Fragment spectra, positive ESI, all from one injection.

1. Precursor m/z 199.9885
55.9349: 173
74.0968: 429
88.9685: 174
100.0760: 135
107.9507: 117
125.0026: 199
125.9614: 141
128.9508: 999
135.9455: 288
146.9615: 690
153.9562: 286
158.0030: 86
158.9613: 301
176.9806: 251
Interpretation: Reads as inorganic or metal-containing ion. RT 1.9 min.

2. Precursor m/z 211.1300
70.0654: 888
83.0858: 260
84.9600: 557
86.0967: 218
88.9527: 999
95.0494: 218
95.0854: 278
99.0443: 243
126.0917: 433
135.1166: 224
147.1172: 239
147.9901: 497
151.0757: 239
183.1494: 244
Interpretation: Low-mass fragments fit 83.0858 C6H11+. RT 1.9 min.

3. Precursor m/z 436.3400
57.0703: 83 [C4H9+]
61.0836: 55
71.0860: 142 [C5H11+]
149.0238: 999 [C8H5O3+]
167.0336: 116 [C8H7O4+]
Interpretation: Likely formula C26H42O4 ([M+NH4]+, ion C26H46NO4+). Class: Benzene and substituted derivatives. RT 1.8 min.
Structure candidates for C26H42O4 [M+NH4]+, most likely first: Dinonyl phthalate, CCCCCCCCCOC(=O)c1ccccc1C(=O)OCCCCCCCCC (11%) | Octyl decyl phthalate, CCCCCCCCCCOC(=O)c1ccccc1C(=O)OCCCCCCCC (5%) | 1-O-heptyl 2-O-undecyl benzene-1,2-dicarboxylate, CCCCCCCCCCCOC(=O)c1ccccc1C(=O)OCCCCCCC (4%) | bis(2-ethylheptyl) benzene-1,2-dicarboxylate, CCCCCC(CC)COC(=O)c1ccccc1C(=O)OCC(CC)CCCCC (3%) | other (77%)

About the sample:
Species: Homo sapiens
Acquired on: Q Exactive
Study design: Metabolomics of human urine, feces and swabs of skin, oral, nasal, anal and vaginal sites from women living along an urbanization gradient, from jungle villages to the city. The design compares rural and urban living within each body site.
Material: standard mix of compounds
Run type: standard
Method: C18 positive ESI, Q Exactive
Project: Amerindians UrbanizationGradient
Tags: feces, urine, skin, urban
